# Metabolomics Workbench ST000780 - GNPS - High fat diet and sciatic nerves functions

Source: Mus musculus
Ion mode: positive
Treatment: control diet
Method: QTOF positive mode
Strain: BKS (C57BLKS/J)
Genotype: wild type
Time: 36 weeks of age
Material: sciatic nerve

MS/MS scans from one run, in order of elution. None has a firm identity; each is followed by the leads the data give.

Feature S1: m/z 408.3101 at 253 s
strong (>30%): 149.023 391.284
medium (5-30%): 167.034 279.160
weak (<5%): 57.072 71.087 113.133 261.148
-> Likely formula C24H38O4 ([M+NH4]+, ion C24H42NO4+). Likely class: Benzene and substituted derivatives.
Peak formulas, by exact mass: 391.284 = C24H39O4+ (NH3 lost); 279.160 = C16H23O4+ (C8H19N lost); 167.034 = C8H7O4+; 149.023 = C8H5O3+
Candidates for C24H38O4 [M+NH4]+, with the chance of each: Bis(2-ethylhexyl) terephthalate, CCCCC(CC)COC(=O)c1ccc(C(=O)OCC(CC)CCCC)cc1: 30%; bis(2-ethylhexyl) benzene-1,3-dicarboxylate, CCCCC(CC)COC(=O)c1cccc(C(=O)OCC(CC)CCCC)c1: 9%; dioctyl benzene-1,4-dicarboxylate, CCCCCCCCOC(=O)c1ccc(C(=O)OCCCCCCCC)cc1: 6%; bis(6-methylheptyl) benzene-1,3-dicarboxylate, CC(C)CCCCCOC(=O)c1cccc(C(=O)OCCCCCC(C)C)c1: 4%; dioctyl benzene-1,3-dicarboxylate, CCCCCCCCOC(=O)c1cccc(C(=O)OCCCCCCCC)c1: 4%; none of these: 47%

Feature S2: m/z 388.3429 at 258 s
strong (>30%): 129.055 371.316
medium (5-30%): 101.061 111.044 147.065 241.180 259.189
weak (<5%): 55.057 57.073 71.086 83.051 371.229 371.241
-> Likely Di(2-ethylhexyl) adipate, CCCCC(CC)COC(=O)CCCCC(=O)OCC(CC)CCCC (C22H42O4, [M+NH4]+). Likely class: Fatty Acyls.
Peak formulas, by exact mass: 371.316 = C22H43O4+ (NH3 lost); 147.065 = C6H11O4+; 129.055 = C6H9O3+; 111.044 = C6H7O2+; 101.061 = C5H9O2+; 71.086 = C5H11+
Candidates for C22H42O4 [M+NH4]+, with the chance of each: Di(2-ethylhexyl) adipate, CCCCC(CC)COC(=O)CCCCC(=O)OCC(CC)CCCC: 85%; Dioctyl adipate, CCCCCCCCOC(=O)CCCCC(=O)OCCCCCCCC: 7%; none of these: 8%

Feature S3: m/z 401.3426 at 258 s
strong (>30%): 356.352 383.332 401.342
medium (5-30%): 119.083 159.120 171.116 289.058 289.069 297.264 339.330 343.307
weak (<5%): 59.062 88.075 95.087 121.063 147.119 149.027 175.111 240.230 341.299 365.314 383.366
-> Tentative composition C27H45O2+. The call may need more than this one scan.
